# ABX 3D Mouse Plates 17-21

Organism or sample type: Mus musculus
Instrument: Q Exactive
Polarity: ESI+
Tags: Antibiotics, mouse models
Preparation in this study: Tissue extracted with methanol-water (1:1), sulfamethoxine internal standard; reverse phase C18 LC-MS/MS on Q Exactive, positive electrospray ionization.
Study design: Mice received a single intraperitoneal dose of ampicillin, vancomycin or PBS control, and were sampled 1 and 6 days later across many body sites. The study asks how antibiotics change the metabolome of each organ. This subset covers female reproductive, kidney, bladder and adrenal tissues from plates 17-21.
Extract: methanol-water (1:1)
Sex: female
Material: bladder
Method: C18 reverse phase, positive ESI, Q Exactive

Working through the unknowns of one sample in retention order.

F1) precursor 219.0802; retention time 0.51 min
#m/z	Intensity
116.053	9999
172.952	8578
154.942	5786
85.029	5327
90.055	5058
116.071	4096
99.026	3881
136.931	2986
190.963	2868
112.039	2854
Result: C8H15N2O3S+; most likely C8H14N2O3S as [M+H]+. No structure assigned. Likely class: Carboxylic acids and derivatives. Estimated probability 0.89.
Structure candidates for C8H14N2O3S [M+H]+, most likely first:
  C=CCSCC(N)C(=O)NCC(=O)O (in silico), p=0.08
  CC1(C)NC(C(=O)NCC(=O)O)CS1 (in silico), p=0.04
  other, p=0.88
Annotated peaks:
  m/z 85.029 C4H5O2+
  m/z 90.055 C3H8NO2+
  m/z 99.026 C5H7S+
  m/z 112.039 C5H6NO2+
  m/z 116.053 C5H10NS+
  m/z 116.071 C5H10NO2+

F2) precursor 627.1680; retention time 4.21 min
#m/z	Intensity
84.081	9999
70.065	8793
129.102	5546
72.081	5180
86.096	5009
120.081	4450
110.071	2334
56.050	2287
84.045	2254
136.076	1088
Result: No confident formula. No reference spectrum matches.

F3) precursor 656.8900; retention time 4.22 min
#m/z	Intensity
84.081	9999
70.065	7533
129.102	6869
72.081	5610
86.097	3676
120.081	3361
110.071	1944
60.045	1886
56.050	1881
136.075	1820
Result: No confident formula. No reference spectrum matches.
